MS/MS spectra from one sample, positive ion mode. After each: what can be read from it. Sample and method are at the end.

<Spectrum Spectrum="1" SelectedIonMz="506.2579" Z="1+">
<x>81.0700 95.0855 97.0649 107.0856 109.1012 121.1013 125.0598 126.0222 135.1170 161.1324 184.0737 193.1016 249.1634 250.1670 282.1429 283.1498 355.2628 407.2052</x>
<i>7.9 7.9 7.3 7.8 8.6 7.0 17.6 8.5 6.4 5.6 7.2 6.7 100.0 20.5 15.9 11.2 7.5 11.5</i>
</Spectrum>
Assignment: By mass alone: 161.1324 C12H17+, 135.1170 C10H15+, 121.1013 C9H13+, 109.1012 C8H13+, 107.0856 C8H11+, 95.0855 C7H11+, 81.0700 C6H9+. Elutes at 4.3 min.

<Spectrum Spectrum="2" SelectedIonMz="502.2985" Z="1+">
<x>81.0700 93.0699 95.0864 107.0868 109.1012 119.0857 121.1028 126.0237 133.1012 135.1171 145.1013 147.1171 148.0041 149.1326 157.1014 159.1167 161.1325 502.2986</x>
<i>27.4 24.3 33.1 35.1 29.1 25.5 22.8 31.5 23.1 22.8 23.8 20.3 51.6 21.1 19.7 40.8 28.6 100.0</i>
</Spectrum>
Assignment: Tentative composition C29H44NO4S+. Possibly formed in the source. Estimated probability 0.87. Elutes at 4.3 min.
Peaks: m/z 81.0700 C6H9+ | m/z 93.0699 C7H9+ | m/z 95.0864 C7H11+ | m/z 109.1012 C8H13+ | m/z 119.0857 C9H11+ | m/z 133.1012 C10H13+ | m/z 135.1171 C10H15+ | m/z 145.1013 C11H13+ | m/z 147.1171 C11H15+ | m/z 149.1326 C11H17+ | m/z 157.1014 C12H13+ | m/z 159.1167 C12H15+ | m/z 161.1325 C12H17+ | m/z 502.2986 C29H44NO4S+ (precursor)

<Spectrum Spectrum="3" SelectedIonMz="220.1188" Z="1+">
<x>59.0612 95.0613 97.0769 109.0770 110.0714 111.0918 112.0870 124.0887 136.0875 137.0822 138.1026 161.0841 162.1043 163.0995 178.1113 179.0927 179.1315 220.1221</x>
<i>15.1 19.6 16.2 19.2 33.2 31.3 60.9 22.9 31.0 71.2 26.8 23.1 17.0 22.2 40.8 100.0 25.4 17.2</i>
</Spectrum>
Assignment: Tentative composition C10H14N5O+. Estimated probability 0.69. Elutes at 7.2 min.
Peaks: m/z 59.0612 C2H7N2+ | m/z 95.0613 C5H7N2+ | m/z 97.0769 C5H9N2+ | m/z 109.0770 C6H9N2+ | m/z 110.0714 C5H8N3+ | m/z 111.0918 C6H11N2+ | m/z 112.0870 C5H10N3+ | m/z 136.0875 C7H10N3+ loss of C3H4N2O | m/z 137.0822 C6H9N4+ loss of C4H5NO | m/z 138.1026 C7H12N3+ loss of C3H2N2O | m/z 179.0927 C8H11N4O+ loss of C2H3N

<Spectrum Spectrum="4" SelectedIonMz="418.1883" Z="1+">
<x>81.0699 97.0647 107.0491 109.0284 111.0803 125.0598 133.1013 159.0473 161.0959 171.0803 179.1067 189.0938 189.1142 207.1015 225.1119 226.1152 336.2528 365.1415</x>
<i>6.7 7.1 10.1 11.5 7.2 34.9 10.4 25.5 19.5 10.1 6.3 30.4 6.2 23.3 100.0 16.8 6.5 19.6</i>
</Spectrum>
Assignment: By mass alone: 133.1013 C10H13+, 81.0699 C6H9+. Tentative formulas, best first: C19H32NO7S+ 0.25. Elutes at 3.8 min.

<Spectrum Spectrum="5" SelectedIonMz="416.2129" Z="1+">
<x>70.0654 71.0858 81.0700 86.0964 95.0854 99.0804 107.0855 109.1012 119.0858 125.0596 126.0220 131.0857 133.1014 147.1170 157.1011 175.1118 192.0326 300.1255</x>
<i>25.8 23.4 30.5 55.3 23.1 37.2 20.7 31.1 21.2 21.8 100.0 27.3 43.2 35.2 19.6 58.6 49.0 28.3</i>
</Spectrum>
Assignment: By mass alone: 157.1011 C12H13+, 147.1170 C11H15+, 133.1014 C10H13+, 131.0857 C10H11+, 119.0858 C9H11+, 109.1012 C8H13+, 107.0855 C8H11+, 95.0854 C7H11+, 86.0964 C5H12N+, 81.0700 C6H9+, 71.0858 C5H11+, 70.0654 C4H8N+. Possible markers: 86.0964 (leucine or isoleucine immonium), 70.0654 (proline immonium). Tentative formulas, best first: C20H34NO6S+ 0.10. Elutes at 3.2 min.

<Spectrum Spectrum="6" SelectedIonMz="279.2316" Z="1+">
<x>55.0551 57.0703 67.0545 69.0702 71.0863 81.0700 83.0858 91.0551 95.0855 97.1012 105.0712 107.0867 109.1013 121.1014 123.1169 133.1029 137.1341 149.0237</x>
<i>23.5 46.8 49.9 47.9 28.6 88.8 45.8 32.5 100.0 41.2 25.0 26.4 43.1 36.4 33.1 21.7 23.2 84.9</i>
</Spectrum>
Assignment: A weak lead: FA 18:2;O, C18H32O3, [M+H-H2O]+. Estimated probability 0.53. Elutes at 5.7 min.
Peaks: m/z 55.0551 C4H7+ | m/z 57.0703 C4H9+ | m/z 67.0545 C5H7+ | m/z 69.0702 C5H9+ | m/z 71.0863 C5H11+ | m/z 81.0700 C6H9+ | m/z 83.0858 C6H11+ | m/z 91.0551 C7H7+ | m/z 95.0855 C7H11+ | m/z 97.1012 C7H13+ | m/z 107.0867 C8H11+ | m/z 109.1013 C8H13+ | m/z 121.1014 C9H13+ | m/z 123.1169 C9H15+

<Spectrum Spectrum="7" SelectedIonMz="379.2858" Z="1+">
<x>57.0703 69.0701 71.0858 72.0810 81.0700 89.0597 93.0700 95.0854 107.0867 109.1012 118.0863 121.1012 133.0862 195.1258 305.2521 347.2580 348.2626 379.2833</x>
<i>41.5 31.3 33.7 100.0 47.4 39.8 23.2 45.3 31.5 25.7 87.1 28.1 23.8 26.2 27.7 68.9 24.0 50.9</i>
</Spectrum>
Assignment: The ion is C23H39O4+. This scan alone may not settle the call. Estimated probability 0.95. Elutes at 5.6 min.
Peaks: m/z 57.0703 C4H9+ | m/z 69.0701 C5H9+ | m/z 71.0858 C5H11+ | m/z 81.0700 C6H9+ | m/z 93.0700 C7H9+ | m/z 95.0854 C7H11+ | m/z 107.0867 C8H11+ | m/z 109.1012 C8H13+ | m/z 121.1012 C9H13+ | m/z 347.2580 C22H35O3+ loss of CH4O | m/z 379.2833 C23H39O4+ (precursor)

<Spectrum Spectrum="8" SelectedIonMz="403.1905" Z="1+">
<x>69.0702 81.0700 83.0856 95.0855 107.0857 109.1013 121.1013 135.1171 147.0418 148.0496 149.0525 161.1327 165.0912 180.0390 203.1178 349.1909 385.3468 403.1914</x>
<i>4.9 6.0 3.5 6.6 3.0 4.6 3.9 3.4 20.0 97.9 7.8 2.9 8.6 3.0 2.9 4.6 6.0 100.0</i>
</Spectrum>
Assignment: By mass alone: 95.0855 C7H11+, 81.0700 C6H9+, 69.0702 C5H9+. Elutes at 5.5 min.

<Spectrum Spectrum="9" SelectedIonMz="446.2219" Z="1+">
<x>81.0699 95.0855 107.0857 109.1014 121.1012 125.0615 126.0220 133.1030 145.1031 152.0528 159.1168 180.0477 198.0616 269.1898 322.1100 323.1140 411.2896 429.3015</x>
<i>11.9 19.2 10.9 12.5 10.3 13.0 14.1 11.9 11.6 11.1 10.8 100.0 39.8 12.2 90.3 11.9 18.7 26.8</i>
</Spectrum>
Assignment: By mass alone: 159.1168 C12H15+, 121.1012 C9H13+, 109.1014 C8H13+, 107.0857 C8H11+, 95.0855 C7H11+, 81.0699 C6H9+. Elutes at 3.9 min.

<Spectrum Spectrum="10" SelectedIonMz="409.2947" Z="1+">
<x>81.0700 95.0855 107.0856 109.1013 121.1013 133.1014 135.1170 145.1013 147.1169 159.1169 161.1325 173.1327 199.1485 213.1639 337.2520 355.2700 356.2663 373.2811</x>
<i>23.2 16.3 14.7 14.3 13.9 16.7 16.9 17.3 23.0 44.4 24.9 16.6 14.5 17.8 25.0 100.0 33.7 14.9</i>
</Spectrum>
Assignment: The ion is C24H41O5+. Likely class: Steroids and steroid derivatives. Estimated probability 1.00. Elutes at 4.0 min.
Peaks: m/z 81.0700 C6H9+ | m/z 95.0855 C7H11+ | m/z 107.0856 C8H11+ | m/z 109.1013 C8H13+ | m/z 121.1013 C9H13+ | m/z 133.1014 C10H13+ | m/z 135.1170 C10H15+ | m/z 145.1013 C11H13+ | m/z 147.1169 C11H15+ | m/z 159.1169 C12H15+ | m/z 161.1325 C12H17+ | m/z 173.1327 C13H17+ | m/z 199.1485 C15H19+ | m/z 213.1639 C16H21+ | m/z 337.2520 C24H33O+ loss of H8O4

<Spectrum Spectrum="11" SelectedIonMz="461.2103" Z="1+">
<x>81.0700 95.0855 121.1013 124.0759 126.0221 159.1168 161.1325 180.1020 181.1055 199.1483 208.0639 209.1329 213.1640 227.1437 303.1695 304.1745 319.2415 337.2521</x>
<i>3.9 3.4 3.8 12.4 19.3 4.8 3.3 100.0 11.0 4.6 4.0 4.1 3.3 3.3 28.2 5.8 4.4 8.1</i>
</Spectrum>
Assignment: Tentative formulas, best first: C24H33N2O5S+ 0.35. Elutes at 3.9 min.

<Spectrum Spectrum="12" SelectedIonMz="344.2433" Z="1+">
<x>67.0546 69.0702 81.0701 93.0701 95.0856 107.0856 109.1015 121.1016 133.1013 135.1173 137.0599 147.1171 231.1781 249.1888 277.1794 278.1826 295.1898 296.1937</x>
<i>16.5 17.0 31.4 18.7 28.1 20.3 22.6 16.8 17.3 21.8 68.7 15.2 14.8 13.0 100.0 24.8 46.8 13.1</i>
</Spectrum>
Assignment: Ion C18H34NO5+, likely [M+NH4]+ of C18H30O5; structure open. This scan alone may not settle the call. Estimated probability 0.90. Elutes at 5.1 min.
Chance of each structure for C18H30O5 [M+NH4]+: 11-(2-methoxy-3,4-dimethyl-5-oxofuran-2-yl)undecanoic acid, COC1(CCCCCCCCCCC(=O)O)OC(=O)C(C)=C1C (0.19) | COC(=O)CCCCCCCCCCC1(O)OC(=O)C(C)=C1C (0.05) | methyl 13-oxo-13-(2-oxooxolan-3-yl)tridecanoate, COC(=O)CCCCCCCCCCCC(=O)C1CCOC1=O (0.03) | something else (0.73)
Peaks: m/z 67.0546 C5H7+ | m/z 69.0702 C5H9+ | m/z 81.0701 C6H9+ | m/z 93.0701 C7H9+ | m/z 95.0856 C7H11+ | m/z 107.0856 C8H11+ | m/z 109.1015 C8H13+ | m/z 121.1016 C9H13+ | m/z 133.1013 C10H13+ | m/z 135.1173 C10H15+ | m/z 137.0599 C8H9O2+ | m/z 147.1171 C11H15+ | m/z 277.1794 C17H25O3+ loss of CH9NO2 | m/z 295.1898 C17H27O4+ loss of CH7NO

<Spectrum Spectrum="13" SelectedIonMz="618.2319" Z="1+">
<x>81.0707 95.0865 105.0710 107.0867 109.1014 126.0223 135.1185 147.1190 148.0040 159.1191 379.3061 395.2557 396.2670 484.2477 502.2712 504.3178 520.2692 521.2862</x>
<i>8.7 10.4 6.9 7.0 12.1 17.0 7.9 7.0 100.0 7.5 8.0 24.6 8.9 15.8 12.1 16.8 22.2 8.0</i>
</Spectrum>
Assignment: By mass alone: 109.1014 C8H13+, 107.0867 C8H11+, 105.0710 C8H9+, 95.0865 C7H11+, 81.0707 C6H9+. Elutes at 4.9 min.

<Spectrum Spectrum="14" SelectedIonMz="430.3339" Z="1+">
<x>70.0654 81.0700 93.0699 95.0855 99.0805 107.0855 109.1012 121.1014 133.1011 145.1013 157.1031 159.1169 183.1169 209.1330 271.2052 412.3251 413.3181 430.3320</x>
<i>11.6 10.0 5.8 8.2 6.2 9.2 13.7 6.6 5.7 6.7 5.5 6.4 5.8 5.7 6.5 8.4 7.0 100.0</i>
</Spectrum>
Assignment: Tentative composition C27H44NO3+. This ion alone may not settle the call. Estimated probability 0.51. Elutes at 3.5 min.
Peaks: m/z 81.0700 C6H9+ | m/z 93.0699 C7H9+ | m/z 95.0855 C7H11+ | m/z 99.0805 C6H11O+ | m/z 107.0855 C8H11+ | m/z 109.1012 C8H13+ | m/z 121.1014 C9H13+ | m/z 133.1011 C10H13+ | m/z 145.1013 C11H13+ | m/z 159.1169 C12H15+ | m/z 183.1169 C14H15+ | m/z 209.1330 C16H17+ | m/z 271.2052 C19H27O+ | m/z 430.3320 C27H44NO3+ (precursor)

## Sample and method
Species: Mus musculus
MS platform: Q-Exactive
Study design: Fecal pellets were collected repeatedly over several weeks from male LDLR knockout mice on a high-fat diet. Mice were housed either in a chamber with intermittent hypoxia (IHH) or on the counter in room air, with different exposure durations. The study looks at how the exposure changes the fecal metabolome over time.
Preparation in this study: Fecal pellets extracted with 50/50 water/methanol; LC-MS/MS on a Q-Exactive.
Run details: material: feces; latitude and longitude as deposited: 32.84 N, 117.26 W; setting: In chamber; extract: 50/50 water/methanol; treatment: intermittent hypoxia (IHH); time: collection 4; cage: 9; dose: 4 weeks; medium: high-fat diet; genotype: LDLR knockout
Study: Mouse Fecal Metabolites
Keywords: Mouse, Fecal, Feces
Repository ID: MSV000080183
